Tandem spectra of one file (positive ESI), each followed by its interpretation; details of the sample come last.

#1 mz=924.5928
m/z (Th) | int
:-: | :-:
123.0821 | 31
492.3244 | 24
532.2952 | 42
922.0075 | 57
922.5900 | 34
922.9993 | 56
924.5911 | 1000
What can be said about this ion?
Best ion formula, uncertain: C50H87NO12P+. This scan alone may not settle the call. Retention 13.7 min.

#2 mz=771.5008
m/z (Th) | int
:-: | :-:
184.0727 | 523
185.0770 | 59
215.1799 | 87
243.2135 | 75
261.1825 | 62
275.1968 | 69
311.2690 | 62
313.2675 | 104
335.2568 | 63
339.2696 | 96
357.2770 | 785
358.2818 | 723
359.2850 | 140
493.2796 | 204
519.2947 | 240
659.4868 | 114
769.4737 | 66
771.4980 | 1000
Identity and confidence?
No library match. Formula: undetermined. Retention 14.0 min.

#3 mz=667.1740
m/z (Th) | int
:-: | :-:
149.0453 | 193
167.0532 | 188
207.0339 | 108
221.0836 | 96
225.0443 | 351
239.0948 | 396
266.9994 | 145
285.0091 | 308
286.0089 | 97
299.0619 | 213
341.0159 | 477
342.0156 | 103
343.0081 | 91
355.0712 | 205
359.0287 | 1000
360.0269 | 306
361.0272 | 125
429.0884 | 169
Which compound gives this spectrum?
Likely siloxane background ion. Retention 14.7 min.

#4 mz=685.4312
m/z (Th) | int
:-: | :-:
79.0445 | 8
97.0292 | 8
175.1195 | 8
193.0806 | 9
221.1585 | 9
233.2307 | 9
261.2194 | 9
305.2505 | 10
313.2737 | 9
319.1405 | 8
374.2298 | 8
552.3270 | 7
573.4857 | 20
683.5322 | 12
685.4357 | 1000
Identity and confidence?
The ion is C42H63NaO4P+. Another ion of the same compound would help confirm this. Retention 15.1 min.

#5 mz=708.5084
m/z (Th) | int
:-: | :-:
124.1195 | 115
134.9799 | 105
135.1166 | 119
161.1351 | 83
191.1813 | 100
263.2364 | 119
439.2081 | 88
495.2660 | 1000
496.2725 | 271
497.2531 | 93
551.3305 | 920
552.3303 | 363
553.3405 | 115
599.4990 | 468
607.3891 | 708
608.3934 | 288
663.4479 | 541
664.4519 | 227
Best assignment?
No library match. Formula: undetermined. By mass alone: 135.1166 C10H15+. Retention 15.2 min.

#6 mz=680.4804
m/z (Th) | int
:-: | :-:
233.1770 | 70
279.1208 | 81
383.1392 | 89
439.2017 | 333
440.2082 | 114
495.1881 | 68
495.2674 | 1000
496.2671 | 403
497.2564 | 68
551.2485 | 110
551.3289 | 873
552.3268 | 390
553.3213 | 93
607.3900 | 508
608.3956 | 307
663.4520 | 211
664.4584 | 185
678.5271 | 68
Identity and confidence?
Best ion formula, uncertain: C42H67NO4P+. Likely class: Organic phosphoric acids and derivatives. Retention 15.2 min.
Annotated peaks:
383.1392 C22H24O4P+
439.2017 C26H32O4P+
551.3289 C34H48O4P+ loss of C8H19N
607.3900 C38H56O4P+ loss of C4H11N
608.3956 C38H57O4P+•
663.4520 C42H64O4P+ loss of NH3
664.4584 C42H65O4P+•

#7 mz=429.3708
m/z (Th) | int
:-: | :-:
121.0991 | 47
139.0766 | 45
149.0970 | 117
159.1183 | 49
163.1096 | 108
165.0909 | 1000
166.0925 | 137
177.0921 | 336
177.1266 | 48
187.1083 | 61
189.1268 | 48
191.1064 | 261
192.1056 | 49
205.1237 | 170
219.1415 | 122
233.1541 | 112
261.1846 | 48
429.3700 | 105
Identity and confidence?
The ion is C29H49O2+. This scan alone may not settle the call. Retention 15.3 min.
Structure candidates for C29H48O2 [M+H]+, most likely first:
Cc1c(C)c2c(c(C)c1O)CCC(C)(C=CCC(C)CCCC(C)CCCC(C)C)O2 (0.30)
C=C(C)C(CCC(C)CCCC(C)C)CCC1(C)CCc2c(C)c(O)c(C)c(C)c2O1 (0.04)
CC(=CCC1=C(C)C(=O)C(C)=C(C)C1=O)CCCC(C)CCCC(C)CCCC(C)C (0.04)
none of these (0.62)
Annotated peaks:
165.0909 C10H13O2+
177.1266 C12H17O+
189.1268 C13H17O+
191.1064 C12H15O2+
233.1541 C15H21O2+ loss of C14H28
261.1846 C17H25O2+ loss of C12H24
429.3700 precursor

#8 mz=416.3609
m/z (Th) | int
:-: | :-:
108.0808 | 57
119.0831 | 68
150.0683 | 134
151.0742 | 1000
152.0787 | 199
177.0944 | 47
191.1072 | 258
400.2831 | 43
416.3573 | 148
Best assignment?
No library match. Candidate ion formulas, none certain: C26H46N3O+, score 0.33. By mass alone: 108.0808 C7H10N+. Retention 15.8 min.

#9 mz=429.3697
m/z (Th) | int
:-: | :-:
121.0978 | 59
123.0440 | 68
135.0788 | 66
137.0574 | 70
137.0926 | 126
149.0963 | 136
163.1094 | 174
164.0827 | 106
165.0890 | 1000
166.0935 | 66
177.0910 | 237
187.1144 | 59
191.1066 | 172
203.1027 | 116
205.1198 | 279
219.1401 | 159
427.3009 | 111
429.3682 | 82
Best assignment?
The ion is C29H49O2+. This scan alone may not settle the call. Some main peaks are unassigned, so the spectrum may be mixed. Retention 16.3 min.

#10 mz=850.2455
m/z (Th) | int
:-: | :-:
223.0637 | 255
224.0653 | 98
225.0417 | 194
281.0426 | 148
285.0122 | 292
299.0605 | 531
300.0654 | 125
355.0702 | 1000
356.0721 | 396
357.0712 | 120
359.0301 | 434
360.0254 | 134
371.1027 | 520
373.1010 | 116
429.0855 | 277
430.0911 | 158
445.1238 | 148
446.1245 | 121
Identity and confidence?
Likely siloxane background ion. Retention 16.5 min.

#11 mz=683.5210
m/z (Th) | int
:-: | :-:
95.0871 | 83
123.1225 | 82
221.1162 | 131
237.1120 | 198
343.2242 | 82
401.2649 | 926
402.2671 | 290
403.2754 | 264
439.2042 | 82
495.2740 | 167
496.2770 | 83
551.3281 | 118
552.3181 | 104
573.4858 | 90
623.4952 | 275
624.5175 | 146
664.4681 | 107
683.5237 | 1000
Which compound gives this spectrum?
Best ion formula, uncertain: C41H72NaO6+. This scan alone may not settle the call. Retention 16.9 min.

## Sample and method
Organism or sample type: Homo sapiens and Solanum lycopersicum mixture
Instrument: maXis
Sample: extract: 70/30 methanol/water, SPE Oasis HLB; material: mixture of human serum (NIST SRM 1950), human fecal extracts and tomato seedling extract; serum percent: 0
Project: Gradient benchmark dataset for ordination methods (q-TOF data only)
